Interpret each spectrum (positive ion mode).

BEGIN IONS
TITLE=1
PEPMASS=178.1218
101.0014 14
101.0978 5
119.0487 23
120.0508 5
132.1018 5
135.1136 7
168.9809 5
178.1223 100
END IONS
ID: Losses from the precursor: C3H9N to 119.0487. Ion formula probably C11H16NO+. Observed at 388 s.

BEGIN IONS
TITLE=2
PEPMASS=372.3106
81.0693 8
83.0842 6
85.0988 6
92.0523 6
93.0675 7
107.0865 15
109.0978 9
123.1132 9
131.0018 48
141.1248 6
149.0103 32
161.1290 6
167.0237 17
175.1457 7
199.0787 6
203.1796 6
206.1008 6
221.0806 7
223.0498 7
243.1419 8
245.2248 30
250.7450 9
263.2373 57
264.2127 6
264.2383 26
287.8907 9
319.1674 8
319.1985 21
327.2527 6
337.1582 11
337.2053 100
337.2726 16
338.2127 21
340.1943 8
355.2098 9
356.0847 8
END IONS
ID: Losses from the precursor: H2O + NH3 to 337.2726. Ion formula probably C21H42NO4+. A better scan would help confirm this. Some main peaks are unassigned, so the spectrum may be mixed. Observed at 389 s.

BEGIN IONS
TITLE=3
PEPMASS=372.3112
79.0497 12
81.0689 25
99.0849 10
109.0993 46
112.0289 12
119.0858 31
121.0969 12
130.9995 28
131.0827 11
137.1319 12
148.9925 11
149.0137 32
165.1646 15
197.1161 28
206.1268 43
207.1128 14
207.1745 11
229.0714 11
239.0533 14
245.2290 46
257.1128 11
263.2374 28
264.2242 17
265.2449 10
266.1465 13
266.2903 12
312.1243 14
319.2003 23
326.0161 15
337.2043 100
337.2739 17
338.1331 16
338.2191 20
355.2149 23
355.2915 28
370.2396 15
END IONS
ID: Losses from the precursor: H2O + NH3 to 337.2739. Ion formula probably C21H42NO4+. Some main peaks are unassigned, so the spectrum may be mixed. Observed at 390 s.

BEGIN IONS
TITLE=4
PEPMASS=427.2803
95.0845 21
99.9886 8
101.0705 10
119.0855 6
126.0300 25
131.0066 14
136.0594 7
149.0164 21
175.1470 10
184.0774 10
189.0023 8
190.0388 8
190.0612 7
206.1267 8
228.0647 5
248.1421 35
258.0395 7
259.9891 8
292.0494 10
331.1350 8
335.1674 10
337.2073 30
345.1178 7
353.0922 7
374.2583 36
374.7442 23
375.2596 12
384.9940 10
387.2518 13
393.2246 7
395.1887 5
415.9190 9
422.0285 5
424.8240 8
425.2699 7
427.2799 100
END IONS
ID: Low-mass fragments fit 119.0855 C9H11+, 101.0705 C4H9N2O+, 95.0845 C7H11+. No formula scored well. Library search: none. Observed at 391 s.

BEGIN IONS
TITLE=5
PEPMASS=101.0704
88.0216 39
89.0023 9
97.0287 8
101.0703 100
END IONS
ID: Likely formula C4H8N2O ([M+H]+, ion C4H9N2O+). Observed at 392 s.

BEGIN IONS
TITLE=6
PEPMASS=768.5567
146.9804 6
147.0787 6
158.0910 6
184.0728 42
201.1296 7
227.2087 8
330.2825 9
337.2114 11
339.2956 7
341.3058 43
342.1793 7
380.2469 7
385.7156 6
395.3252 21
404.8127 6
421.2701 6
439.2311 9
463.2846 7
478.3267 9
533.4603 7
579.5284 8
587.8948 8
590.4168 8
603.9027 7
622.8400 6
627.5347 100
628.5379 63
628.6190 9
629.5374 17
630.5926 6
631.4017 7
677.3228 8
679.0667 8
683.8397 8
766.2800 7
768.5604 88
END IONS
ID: Losses from the precursor: C2H8NO4P to 627.5347. Low-mass fragments fit 158.0910 C6H12N3O2+. No formula scored well. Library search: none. Observed at 393 s.

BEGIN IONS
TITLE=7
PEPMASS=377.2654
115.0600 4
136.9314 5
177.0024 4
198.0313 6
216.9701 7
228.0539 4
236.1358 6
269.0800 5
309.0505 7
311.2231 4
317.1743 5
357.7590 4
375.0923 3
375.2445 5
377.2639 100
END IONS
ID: Ion formula probably C21H38NaO4+. This ion alone may not settle the call. Observed at 396 s.

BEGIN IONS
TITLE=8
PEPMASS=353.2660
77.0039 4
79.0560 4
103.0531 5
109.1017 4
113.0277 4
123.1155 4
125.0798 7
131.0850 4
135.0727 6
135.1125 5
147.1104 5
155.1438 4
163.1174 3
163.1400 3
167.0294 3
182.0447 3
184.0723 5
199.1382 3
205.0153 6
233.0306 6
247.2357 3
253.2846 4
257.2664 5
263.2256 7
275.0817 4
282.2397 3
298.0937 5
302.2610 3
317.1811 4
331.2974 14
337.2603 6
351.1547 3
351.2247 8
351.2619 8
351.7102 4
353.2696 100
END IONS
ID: Low-mass fragments fit 131.0850 C10H11+, 109.1017 C8H13+, 103.0531 C8H7+. No formula scored well. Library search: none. Observed at 396 s.

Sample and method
Sample origin: Mus musculus
Acquired on: Bruker impact HD (Q-TOF)
Preparation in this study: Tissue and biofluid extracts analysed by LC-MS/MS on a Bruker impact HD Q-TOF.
Time: embryonic day 17.5
Project: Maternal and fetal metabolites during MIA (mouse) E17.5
